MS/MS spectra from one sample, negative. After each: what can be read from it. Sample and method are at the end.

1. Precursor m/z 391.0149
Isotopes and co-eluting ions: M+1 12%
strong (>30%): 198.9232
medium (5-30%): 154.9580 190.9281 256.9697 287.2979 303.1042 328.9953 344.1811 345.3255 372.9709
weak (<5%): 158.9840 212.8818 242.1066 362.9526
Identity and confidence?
Likely inorganic or metal-containing ion. Retention 14.6 min. CE 35.

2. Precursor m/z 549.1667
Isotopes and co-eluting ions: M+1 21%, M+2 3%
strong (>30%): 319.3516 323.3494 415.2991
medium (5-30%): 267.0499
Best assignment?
Best ion formula, uncertain: C19H33O18-. Some main peaks are unassigned, so the spectrum may be mixed. Retention 13.6 min. CE 35.

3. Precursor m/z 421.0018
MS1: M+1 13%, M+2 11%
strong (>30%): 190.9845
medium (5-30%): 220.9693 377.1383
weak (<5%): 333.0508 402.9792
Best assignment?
Likely inorganic or metal-containing ion. Retention 14.7 min. CE 35.

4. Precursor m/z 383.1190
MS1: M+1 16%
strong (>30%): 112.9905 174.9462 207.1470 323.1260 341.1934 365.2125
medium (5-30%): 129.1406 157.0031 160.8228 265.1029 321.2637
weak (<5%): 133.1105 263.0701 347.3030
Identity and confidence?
Best ion formula, uncertain: C14H23O12-. This ion alone may not settle the call. Some main peaks are unassigned, so the spectrum may be mixed. Retention 14.1 min. CE 35.

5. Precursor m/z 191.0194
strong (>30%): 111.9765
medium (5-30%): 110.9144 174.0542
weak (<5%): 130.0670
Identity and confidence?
Best ion formula, uncertain: C6H7O7-. A better scan would help confirm this. Some main peaks are unassigned, so the spectrum may be mixed. The spectrum may be mixed. Retention 14.9 min. CE 35.

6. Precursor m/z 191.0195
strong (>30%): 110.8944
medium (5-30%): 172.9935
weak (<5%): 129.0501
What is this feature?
Likely inorganic or metal-containing ion. Retention 14.6 min. CE 35.

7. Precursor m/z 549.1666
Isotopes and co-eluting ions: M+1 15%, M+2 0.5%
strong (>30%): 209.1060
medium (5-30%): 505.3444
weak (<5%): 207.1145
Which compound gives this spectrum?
Best ion formula, uncertain: C19H33O18-. A better scan would help confirm this. Some main peaks are unassigned, so the spectrum may be mixed. Retention 13.3 min. CE 35.

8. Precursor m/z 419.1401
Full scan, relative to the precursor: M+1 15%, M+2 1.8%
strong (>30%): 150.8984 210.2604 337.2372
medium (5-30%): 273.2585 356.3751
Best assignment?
Best ion formula, uncertain: C14H27O14-. This ion alone may not settle the call. Some main peaks are unassigned, so the spectrum may be mixed. Retention 13.7 min. CE 35.

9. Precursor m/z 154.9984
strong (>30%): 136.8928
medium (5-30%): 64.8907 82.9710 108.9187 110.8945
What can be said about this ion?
Best ion formula, uncertain: C6H3O5-. A better scan would help confirm this. Some main peaks are unassigned, so the spectrum may be mixed. Retention 14.6 min. CE 35.

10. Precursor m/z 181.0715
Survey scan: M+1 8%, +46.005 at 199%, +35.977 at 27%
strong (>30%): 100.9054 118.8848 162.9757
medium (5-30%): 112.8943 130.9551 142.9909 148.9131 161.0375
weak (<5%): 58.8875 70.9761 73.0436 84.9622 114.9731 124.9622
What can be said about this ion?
Best ion formula, uncertain: C6H13O6-. A better scan would help confirm this. Some main peaks are unassigned, so the spectrum may be mixed. Retention 12.2 min. CE 35.

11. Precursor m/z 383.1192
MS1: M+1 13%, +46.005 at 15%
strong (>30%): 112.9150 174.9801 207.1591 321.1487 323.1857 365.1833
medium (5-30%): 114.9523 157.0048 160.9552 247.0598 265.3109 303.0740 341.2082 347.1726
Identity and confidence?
Best ion formula, uncertain: C14H23O12-. This ion alone may not settle the call. Some main peaks are unassigned, so the spectrum may be mixed. Retention 14.1 min. CE 35.

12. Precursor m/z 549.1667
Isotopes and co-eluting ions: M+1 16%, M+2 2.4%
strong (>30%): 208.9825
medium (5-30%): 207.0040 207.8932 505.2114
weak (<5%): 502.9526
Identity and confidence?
Best ion formula, uncertain: C19H33O18-. A better scan would help confirm this. Some main peaks are unassigned, so the spectrum may be mixed. Retention 13.2 min. CE 35.

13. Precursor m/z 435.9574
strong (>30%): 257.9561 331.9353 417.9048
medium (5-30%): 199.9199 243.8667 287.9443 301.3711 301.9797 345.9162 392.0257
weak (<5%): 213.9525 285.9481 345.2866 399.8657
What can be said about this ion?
Likely inorganic or metal-containing ion. Retention 14.9 min. CE 35.

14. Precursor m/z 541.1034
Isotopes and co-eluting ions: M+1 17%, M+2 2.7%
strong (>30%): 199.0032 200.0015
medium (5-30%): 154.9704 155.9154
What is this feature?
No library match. Ranked ion formulas (unconfirmed): C13H26N4O17P- (score 0.39, explains 91%). Retention 14.5 min. CE 35.

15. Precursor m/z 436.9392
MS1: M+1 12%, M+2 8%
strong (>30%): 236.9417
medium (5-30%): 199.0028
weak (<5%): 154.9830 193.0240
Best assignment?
Likely inorganic or metal-containing ion. Retention 14.5 min. CE 35.

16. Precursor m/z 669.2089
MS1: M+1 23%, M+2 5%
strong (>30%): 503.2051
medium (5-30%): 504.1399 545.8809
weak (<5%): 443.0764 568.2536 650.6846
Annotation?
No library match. Ranked ion formulas (unconfirmed): C36H33N2O11- (score 0.26, explains 71%). Retention 12.5 min. CE 35.

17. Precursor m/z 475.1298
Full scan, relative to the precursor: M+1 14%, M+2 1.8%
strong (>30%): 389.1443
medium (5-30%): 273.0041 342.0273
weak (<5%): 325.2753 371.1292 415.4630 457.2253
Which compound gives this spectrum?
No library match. Ranked ion formulas (unconfirmed): C27H21F2N2O2S- (score 0.53, explains 66%); C24H22F3N2O3S- (score 0.46, explains 66%). If right, neutral C27H22F2N2O2S, [M-H]-. Retention 14.1 min. CE 35.

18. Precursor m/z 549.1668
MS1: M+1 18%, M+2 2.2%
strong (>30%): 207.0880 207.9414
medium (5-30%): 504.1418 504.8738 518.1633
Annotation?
Best ion formula, uncertain: C19H33O18-. A better scan would help confirm this. Retention 13.2 min. CE 35.
Peak formulas, by exact mass: 207.0880 C8H15O6-
Possible structures for C18H32O16 [M+HCOO]- (probability): Melezitose, OCC1OC(OC2C(O)C(CO)OC2(CO)OC2OC(CO)C(O)C(O)C2O)C(O)C(O)C1O 0.19; something else 0.81

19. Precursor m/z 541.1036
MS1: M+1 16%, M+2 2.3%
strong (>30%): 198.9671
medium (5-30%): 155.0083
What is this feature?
Tentatively elismetrep, O=C(O)c1ccc(S(=O)(=O)N(Cc2ccc(OC(F)(F)F)cc2)c2ncc3ccccc3c2C2CC2)cc1 (C27H21F3N2O5S, [M-H]-). Retention 14.4 min. CE 35.
Possible structures for C27H21F3N2O5S [M-H]- (probability): elismetrep, O=C(O)c1ccc(S(=O)(=O)N(Cc2ccc(OC(F)(F)F)cc2)c2ncc3ccccc3c2C2CC2)cc1 0.55; something else 0.45

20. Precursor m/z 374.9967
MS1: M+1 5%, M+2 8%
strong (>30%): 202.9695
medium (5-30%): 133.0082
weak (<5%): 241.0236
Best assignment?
Likely inorganic or metal-containing ion. A better scan would help confirm this. Retention 14.4 min. CE 35.

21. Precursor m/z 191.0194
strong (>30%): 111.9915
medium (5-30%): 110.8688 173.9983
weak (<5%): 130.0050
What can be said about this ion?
Likely inorganic or metal-containing ion. A better scan would help confirm this. The spectrum may be mixed. Retention 14.9 min. CE 35.

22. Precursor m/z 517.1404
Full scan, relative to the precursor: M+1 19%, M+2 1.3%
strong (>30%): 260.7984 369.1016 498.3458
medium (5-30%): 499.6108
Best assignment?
Best ion formula, uncertain: C18H29O17-. Some main peaks are unassigned, so the spectrum may be mixed. Retention 13.9 min. CE 35.

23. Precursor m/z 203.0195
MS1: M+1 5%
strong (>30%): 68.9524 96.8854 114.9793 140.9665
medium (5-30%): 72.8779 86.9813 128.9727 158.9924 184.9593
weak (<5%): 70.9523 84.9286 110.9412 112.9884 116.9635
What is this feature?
Likely inorganic or metal-containing ion. Retention 14.2 min. CE 35.

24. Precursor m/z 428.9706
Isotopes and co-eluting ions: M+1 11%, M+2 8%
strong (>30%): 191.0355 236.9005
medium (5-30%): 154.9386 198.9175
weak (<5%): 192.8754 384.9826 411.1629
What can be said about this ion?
Best ion formula, uncertain: C14H9N2O10S2-. A better scan would help confirm this. Retention 14.7 min. CE 35.

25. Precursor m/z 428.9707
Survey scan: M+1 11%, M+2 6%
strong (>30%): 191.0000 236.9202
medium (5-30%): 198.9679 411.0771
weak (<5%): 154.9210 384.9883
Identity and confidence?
Best ion formula, uncertain: C14H9N2O10S2-. A better scan would help confirm this. Some main peaks are unassigned, so the spectrum may be mixed. Retention 14.6 min. CE 35.

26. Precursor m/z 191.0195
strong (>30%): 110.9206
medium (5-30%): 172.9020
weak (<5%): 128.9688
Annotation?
Best ion formula, uncertain: C6H7O7-. A better scan would help confirm this. Some main peaks are unassigned, so the spectrum may be mixed. The spectrum may be mixed. Retention 14.7 min. CE 35.

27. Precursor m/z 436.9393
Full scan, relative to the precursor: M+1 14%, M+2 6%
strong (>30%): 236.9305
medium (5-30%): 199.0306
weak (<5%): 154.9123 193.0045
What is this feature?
Likely inorganic or metal-containing ion. Retention 14.5 min. CE 35.

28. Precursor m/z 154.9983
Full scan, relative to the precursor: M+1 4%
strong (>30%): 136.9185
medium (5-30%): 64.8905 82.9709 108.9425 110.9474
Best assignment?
Best ion formula, uncertain: C6H3O5-. Some main peaks are unassigned, so the spectrum may be mixed. Retention 14.6 min. CE 35.

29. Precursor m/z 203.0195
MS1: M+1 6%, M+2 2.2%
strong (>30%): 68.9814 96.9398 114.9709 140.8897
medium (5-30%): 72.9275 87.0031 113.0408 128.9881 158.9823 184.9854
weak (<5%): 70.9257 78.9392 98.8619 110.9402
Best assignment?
Likely inorganic or metal-containing ion. Retention 14.2 min. CE 35.

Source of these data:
Listed for the study as a whole: Petroselinum crispum, blank sample
Instrument: LTQ-FT (Thermo Fisher Scientific)
This injection: treatment: cultivation shelf grown; tissue: root; organism: Petroselinum crispum; cultivar: Paramount
Data set: LC-MS analysis of parsley
